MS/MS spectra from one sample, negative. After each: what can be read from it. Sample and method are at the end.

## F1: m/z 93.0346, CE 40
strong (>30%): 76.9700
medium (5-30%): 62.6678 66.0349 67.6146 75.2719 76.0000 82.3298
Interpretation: Best ion formula, uncertain: C6H5O-. Some main peaks are unassigned, so the spectrum may be mixed. Retention 1510 s.

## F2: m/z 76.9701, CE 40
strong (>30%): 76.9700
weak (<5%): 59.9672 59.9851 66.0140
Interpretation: Likely inorganic or metal-containing ion. Estimated probability 0.80. Retention 1520 s.

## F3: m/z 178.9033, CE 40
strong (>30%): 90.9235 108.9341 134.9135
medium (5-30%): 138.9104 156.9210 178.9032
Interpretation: Likely inorganic or metal-containing ion. Estimated probability 0.80. Retention 1511 s.

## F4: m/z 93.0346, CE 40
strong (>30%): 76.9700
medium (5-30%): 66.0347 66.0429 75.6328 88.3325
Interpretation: Best ion formula, uncertain: C6H5O-. Some main peaks are unassigned, so the spectrum may be mixed. Retention 1521 s.

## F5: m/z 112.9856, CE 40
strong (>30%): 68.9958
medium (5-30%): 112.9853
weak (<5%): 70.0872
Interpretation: [M-H]- of C2HF3O2; best candidate, uncertain: Trifluoroacetic acid, O=C(O)C(F)(F)F. Class: Carboxylic acids and derivatives. Estimated probability 0.65. Retention 1513 s.
Peak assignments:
112.9853: C2F3O2- (precursor)
68.9958: CF3- (CO2 lost)
Chance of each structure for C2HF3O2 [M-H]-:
Trifluoroacetic acid, O=C(O)C(F)(F)F 0.65
2,2-difluoro-2-hydroxyacetyl fluoride, O=C(F)C(O)(F)F 0.06
difluoromethyl carbonofluoridate, O=C(F)OC(F)F 0.04
none of these 0.25

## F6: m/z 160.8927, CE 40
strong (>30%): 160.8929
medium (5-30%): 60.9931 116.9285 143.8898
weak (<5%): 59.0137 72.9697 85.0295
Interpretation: Likely inorganic or metal-containing ion. A better scan would help confirm this. Estimated probability 0.78. The spectrum may be mixed. Retention 1511 s.

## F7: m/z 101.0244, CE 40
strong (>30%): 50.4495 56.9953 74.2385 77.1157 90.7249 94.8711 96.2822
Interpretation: Best ion formula, uncertain: C4H5O3-. A better scan would help confirm this. The spectrum may be mixed. Retention 1519 s.

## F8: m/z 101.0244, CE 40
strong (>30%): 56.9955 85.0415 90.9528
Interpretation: Best ion formula, uncertain: C4H5O3-. The spectrum may be mixed. Retention 1508 s.

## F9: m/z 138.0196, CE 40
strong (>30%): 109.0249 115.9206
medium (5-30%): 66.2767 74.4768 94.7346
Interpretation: Best ion formula, uncertain: C6H4NO3-. Some main peaks are unassigned, so the spectrum may be mixed. Retention 1514 s.

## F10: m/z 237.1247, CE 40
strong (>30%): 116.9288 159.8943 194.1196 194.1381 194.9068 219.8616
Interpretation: C12H17N2O3-; most likely C12H18N2O3 as [M-H]-. No structure assigned. Some main peaks are unassigned, so the spectrum may be mixed. Retention 1515 s.

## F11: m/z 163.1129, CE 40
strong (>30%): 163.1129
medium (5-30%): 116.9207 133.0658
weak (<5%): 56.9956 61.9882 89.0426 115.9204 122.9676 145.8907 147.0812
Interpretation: The ion is C11H15O-. Retention 1518 s.

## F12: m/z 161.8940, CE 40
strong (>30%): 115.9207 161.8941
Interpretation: Likely inorganic or metal-containing ion. Estimated probability 0.80. The spectrum may be mixed. Retention 1519 s.

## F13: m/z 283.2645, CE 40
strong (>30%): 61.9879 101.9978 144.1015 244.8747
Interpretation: The ion is C18H35O2-. Some main peaks are unassigned, so the spectrum may be mixed. Retention 1516 s.

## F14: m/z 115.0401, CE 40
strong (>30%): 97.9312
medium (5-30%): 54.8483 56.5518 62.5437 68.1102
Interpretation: The ion is C5H7O3-. A better scan would help confirm this. The spectrum may be mixed. Retention 1519 s.

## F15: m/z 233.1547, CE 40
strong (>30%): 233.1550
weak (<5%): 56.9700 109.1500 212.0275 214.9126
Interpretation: Best ion formula, uncertain: C15H21O2-. Retention 1518 s.

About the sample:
MS platform: Thermo Q Exactive HF-X Orbitrap
Run type: pooled QC
Method: negative ion data-dependent MS/MS
This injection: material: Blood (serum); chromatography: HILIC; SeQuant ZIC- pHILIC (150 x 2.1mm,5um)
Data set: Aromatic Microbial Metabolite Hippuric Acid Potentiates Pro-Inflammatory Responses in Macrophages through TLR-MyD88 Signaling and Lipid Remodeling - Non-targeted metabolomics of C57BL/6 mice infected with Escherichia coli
